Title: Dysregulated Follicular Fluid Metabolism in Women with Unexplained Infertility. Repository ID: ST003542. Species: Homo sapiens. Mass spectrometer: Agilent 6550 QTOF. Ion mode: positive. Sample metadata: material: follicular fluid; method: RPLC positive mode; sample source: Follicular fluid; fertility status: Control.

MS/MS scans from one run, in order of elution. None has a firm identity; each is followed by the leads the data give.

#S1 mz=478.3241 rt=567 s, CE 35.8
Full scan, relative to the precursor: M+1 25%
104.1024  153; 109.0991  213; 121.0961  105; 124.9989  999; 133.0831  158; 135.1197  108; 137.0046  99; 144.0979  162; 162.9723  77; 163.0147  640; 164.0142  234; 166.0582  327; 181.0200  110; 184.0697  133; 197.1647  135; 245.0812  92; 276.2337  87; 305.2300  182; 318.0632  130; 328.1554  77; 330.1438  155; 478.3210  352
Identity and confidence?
Ion formula probably C24H49NO6P+.

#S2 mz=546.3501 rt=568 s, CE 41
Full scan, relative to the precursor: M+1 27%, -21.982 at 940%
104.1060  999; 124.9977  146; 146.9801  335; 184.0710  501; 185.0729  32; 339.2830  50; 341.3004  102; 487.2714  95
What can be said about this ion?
Ion formula probably C26H54NNaO7P+. Likely class: Glycerophospholipids.
Peak formulas, by exact mass: 487.2714 C23H45NaO7P+ loss of C3H9N | 341.3004 C21H41O3+ | 339.2830 C19H40NaO3+ | 146.9801 C2H5NaO4P+ | 104.1060 C5H14NO+

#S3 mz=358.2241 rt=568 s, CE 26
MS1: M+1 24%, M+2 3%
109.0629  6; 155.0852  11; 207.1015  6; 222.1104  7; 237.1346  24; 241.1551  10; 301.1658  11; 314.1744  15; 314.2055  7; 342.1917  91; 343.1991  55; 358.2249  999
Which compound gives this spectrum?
[M]+ of C24H28N3; a weak lead is CNc1ccc(C(=C2C=CC(=[N+](C)C)C=C2)c2ccc(N(C)C)cc2)cc1 or something close to it. Likely class: Benzene and substituted derivatives.
Peak formulas, by exact mass: 358.2249 C24H28N3+ (precursor) | 343.1991 C23H25N3+• | 342.1917 C23H24N3+ loss of CH4 | 314.1744 C22H22N2+• | 301.1658 C21H21N2+ loss of C3H7N | 241.1551 C15H19N3+• | 237.1346 C16H17N2+
Candidates for C24H28N3 [M]+, with the chance of each: 0.35 CNc1ccc(C(=C2C=CC(=[N+](C)C)C=C2)c2ccc(N(C)C)cc2)cc1 | 0.65 something else

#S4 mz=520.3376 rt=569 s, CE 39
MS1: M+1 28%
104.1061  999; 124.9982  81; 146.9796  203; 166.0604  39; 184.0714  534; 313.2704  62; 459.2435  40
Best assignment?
Likely formula C26H50NO7P ([M+H]+, ion C26H51NO7P+). Likely class: Glycerophospholipids.
Peak formulas, by exact mass: 313.2704 C19H37O3+ | 184.0714 C5H15NO4P+ | 124.9982 C2H6O4P+ | 104.1061 C5H14NO+

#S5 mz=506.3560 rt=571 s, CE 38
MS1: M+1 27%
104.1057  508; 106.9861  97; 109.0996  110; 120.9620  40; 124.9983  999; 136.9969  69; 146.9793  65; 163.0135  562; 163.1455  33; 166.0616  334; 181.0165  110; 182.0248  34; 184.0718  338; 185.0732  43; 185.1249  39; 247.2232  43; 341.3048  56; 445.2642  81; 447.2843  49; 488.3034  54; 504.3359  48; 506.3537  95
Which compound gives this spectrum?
A weak lead: LPC O-18:2, C26H52NO6P, [M+H]+.
Peak formulas, by exact mass: 506.3537 C26H53NO6P+ (precursor) | 447.2843 C23H44O6P+ loss of C3H9N | 247.2232 C14H31O3+ | 184.0718 C5H15NO4P+ | 166.0616 C5H13NO3P+ | 163.0135 C5H8O4P+ | 124.9983 C2H6O4P+ | 109.0996 C8H13+ | 104.1057 C5H14NO+

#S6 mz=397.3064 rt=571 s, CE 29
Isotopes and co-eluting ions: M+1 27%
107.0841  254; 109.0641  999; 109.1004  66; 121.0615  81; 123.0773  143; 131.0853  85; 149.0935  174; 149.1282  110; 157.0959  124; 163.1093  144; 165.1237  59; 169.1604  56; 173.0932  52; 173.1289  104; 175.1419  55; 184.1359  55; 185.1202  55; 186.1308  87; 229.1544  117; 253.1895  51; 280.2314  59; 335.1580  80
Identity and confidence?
Ion formula probably C27H41O2+. Likely class: Steroids and steroid derivatives.
Peak formulas, by exact mass: 173.0932 C12H13O+ | 163.1093 C11H15O+ | 149.0935 C10H13O+ | 109.1004 C8H13+ | 109.0641 C7H9O+ | 107.0841 C8H11+

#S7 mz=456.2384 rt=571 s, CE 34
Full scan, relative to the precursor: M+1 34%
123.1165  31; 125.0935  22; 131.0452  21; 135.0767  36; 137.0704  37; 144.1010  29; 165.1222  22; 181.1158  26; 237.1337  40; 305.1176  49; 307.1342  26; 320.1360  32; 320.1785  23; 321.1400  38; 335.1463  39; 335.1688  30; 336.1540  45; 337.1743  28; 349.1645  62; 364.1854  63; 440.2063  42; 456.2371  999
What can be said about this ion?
Small ions: 144.1010 C7H14NO2+.

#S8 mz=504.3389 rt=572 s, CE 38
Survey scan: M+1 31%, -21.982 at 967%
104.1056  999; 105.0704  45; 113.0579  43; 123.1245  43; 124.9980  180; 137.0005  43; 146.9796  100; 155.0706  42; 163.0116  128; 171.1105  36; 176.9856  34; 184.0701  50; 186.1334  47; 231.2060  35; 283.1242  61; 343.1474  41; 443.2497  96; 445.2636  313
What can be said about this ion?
Probably LPC O-16:0, C24H52NO6P, as [M+Na]+. This ion alone may not settle the call.
Peak formulas, by exact mass: 445.2636 C21H43NaO6P+ loss of C3H9N | 163.0116 C3H9NaO4P+ | 146.9796 C2H5NaO4P+ | 113.0579 C6H9O2+ | 104.1056 C5H14NO+

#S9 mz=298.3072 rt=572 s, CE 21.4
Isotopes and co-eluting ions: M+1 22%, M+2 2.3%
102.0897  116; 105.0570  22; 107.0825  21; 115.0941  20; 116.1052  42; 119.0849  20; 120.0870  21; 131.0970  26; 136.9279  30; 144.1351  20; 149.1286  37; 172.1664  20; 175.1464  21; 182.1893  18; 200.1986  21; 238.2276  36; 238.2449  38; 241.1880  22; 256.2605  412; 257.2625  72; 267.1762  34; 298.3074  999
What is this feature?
Likely formula C19H39NO ([M+H]+, ion C19H40NO+).
Peak formulas, by exact mass: 298.3074 C19H40NO+ (precursor) | 256.2605 C16H34NO+ loss of C3H6 | 200.1986 C12H26NO+ loss of C7H14 | 182.1893 C12H24N+ | 116.1052 C6H14NO+ | 102.0897 C5H12NO+
Candidates for C19H39NO [M+H]+, with the chance of each: 0.30 Hexadecanoic acid propylamide, CCCCCCCCCCCCCCCC(=O)NCCC | 0.06 Palmitoylisopropylamide, CCCCCCCCCCCCCCCC(=O)NC(C)C | 0.64 something else

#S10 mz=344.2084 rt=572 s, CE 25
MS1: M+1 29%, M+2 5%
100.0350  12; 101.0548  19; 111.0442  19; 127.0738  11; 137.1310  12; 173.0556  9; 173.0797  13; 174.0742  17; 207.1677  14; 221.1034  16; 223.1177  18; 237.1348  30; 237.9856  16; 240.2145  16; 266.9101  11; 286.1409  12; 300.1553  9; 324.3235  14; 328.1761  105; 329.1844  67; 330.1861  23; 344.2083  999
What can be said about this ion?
Ion formula probably C23H26N3+.
Peak formulas, by exact mass: 344.2083 C23H26N3+ (precursor) | 329.1844 C22H23N3+• | 328.1761 C22H22N3+ loss of CH4 | 237.1348 C16H17N2+ | 221.1034 C15H13N2+ | 137.1310 C10H17+
Candidates for C23H25N3 [M+H]+, with the chance of each: 0.24 Methyl violet 2B free base, CN(C)c1ccc(C(=C2C=CC(=N)C=C2)c2ccc(N(C)C)cc2)cc1 | 0.76 something else

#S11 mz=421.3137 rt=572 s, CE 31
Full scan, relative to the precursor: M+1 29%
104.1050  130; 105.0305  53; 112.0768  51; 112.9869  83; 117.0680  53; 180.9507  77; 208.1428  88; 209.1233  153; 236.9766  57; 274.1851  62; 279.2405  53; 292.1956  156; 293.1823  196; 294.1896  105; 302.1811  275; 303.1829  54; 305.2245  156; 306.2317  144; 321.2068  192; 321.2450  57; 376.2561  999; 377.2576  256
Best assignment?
Precursor loses C2H7N to 376.2561. Small ions: 117.0680 C9H9+, 104.1050 C5H14NO+.

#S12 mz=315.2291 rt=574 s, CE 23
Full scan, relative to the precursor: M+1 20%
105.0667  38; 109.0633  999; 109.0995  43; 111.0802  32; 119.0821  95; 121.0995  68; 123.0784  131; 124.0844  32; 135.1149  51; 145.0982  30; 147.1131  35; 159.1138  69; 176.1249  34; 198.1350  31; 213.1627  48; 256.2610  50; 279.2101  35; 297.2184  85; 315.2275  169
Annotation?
[M+H]+ of C21H30O2; a weak lead is progesterone, CC(=O)C1CCC2C3CCC4=CC(=O)CCC4(C)C3CCC12C or something close to it. Likely class: Steroids and steroid derivatives. A better scan would help confirm this.
Peak formulas, by exact mass: 315.2275 C21H31O2+ (precursor) | 297.2184 C21H29O+ loss of H2O | 135.1149 C10H15+ | 123.0784 C8H11O+ | 121.0995 C9H13+ | 109.0995 C8H13+ | 109.0633 C7H9O+
Candidates for C21H30O2 [M+H]+, with the chance of each: 0.47 progesterone, CC(=O)C1CCC2C3CCC4=CC(=O)CCC4(C)C3CCC12C | 0.14 CC(=O)C1CCC2C1CCC1(C)C2CCC2=CC(=O)CCC21C | 0.09 C=C1CCC(O)CC1=CC=C1CCCC2(C)C(C(C)=O)CCC12 | 0.05 CC(C)C12CCC3C(CCC4=CC(=O)CCC43C)C1CCC2=O | 0.03 CC(=O)C1CCC2C3CCC4=CCC(=O)CC4(C)C3CCC12C | 0.22 something else

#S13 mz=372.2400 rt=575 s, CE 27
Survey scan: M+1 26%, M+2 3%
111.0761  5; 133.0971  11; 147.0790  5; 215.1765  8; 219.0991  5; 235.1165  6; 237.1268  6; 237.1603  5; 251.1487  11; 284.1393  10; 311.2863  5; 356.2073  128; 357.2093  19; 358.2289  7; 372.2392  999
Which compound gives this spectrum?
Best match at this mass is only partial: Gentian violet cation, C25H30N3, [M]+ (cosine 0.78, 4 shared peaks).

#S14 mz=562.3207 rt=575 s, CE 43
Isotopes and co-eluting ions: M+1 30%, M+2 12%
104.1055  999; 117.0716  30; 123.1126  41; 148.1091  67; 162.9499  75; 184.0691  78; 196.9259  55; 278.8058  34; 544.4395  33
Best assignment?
A weak lead: LPC 18:0, C26H54NO7P, [M+K]+. This ion alone may not settle the call.
Peak formulas, by exact mass: 104.1055 C5H14NO+

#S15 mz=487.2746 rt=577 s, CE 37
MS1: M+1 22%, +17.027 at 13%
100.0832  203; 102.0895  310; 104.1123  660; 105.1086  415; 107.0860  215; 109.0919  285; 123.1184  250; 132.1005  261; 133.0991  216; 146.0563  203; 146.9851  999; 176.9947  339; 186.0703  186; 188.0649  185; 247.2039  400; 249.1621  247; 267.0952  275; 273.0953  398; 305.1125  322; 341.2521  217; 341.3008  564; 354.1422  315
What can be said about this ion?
The ion is C25H44O7P+. Possibly formed in the source.

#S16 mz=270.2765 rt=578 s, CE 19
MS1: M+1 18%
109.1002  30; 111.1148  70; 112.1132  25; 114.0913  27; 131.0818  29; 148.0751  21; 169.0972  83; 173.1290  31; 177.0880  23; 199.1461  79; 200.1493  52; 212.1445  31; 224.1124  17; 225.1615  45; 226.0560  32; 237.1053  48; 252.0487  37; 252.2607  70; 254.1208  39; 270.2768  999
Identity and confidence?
Ion formula probably C17H36NO+. A better scan would help confirm this.

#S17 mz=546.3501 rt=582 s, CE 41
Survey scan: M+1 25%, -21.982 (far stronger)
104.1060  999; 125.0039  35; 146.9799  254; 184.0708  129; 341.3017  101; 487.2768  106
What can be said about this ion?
Ion formula probably C26H54NNaO7P+. Likely class: Glycerophospholipids.
Peak formulas, by exact mass: 487.2768 C23H45NaO7P+ loss of C3H9N | 341.3017 C21H41O3+ | 146.9799 C2H5NaO4P+ | 104.1060 C5H14NO+

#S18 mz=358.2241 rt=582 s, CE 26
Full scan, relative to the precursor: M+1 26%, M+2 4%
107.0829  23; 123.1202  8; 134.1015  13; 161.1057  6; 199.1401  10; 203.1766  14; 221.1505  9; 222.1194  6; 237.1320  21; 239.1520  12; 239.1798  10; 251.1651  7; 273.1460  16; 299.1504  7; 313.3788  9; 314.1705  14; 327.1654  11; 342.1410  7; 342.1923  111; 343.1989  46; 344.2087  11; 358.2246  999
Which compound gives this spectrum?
Ion formula probably C24H28N3+.
Peak formulas, by exact mass: 358.2246 C24H28N3+ (precursor) | 344.2087 C23H26N3+ loss of CH2 | 343.1989 C23H25N3+• | 342.1923 C23H24N3+ loss of CH4 | 299.1504 C21H19N2+ loss of C3H9N | 239.1520 C16H19N2+ | 203.1766 C15H23+ | 161.1057 C10H13N2+
Candidates for C24H28N3 [M]+, with the chance of each: 0.30 CNc1ccc(C(=C2C=CC(=[N+](C)C)C=C2)c2ccc(N(C)C)cc2)cc1 | 0.70 something else

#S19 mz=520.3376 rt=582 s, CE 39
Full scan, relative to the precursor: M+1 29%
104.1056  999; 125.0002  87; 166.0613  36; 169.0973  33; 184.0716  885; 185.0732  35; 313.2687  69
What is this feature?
Likely formula C26H50NO7P ([M+H]+, ion C26H51NO7P+). Likely class: Glycerophospholipids.
Peak formulas, by exact mass: 313.2687 C19H37O3+ | 184.0716 C5H15NO4P+ | 104.1056 C5H14NO+

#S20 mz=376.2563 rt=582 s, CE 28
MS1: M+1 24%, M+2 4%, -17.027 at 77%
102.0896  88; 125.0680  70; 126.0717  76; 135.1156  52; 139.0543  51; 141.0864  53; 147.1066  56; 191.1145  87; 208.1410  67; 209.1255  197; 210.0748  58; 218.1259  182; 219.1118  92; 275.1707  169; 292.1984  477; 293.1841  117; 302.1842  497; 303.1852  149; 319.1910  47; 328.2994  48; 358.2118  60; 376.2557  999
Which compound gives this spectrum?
Likely formula C21H33N3O3 ([M+H]+, ion C21H34N3O3+). Likely class: Benzene and substituted derivatives.
Peak formulas, by exact mass: 376.2557 C21H34N3O3+ (precursor) | 293.1841 C16H25N2O3+ loss of C5H9N | 292.1984 C16H26N3O2+ loss of C5H8O | 275.1707 C16H23N2O2+ | 218.1259 C12H16N3O+ | 209.1255 C11H17N2O2+ | 208.1410 C11H18N3O+ | 191.1145 C11H15N2O+ | 135.1156 C10H15+ | 102.0896 C5H12NO+
Candidates for C21H33N3O3 [M+H]+, with the chance of each: 0.62 CC(C)(C)C(=O)Nc1cc(NC(=O)C(C)(C)C)cc(NC(=O)C(C)(C)C)c1 | 0.38 something else

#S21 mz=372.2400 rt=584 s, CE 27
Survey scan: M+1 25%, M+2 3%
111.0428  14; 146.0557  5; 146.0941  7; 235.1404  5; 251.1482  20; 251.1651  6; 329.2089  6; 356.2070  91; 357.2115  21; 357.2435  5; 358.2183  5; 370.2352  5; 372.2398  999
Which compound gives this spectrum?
Small ions: 146.0941 C10H12N+. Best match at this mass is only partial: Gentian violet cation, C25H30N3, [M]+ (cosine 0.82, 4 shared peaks).

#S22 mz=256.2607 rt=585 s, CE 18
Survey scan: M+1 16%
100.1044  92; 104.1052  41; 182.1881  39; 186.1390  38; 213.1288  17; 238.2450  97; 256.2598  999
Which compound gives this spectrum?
Ion formula probably C16H34NO+.
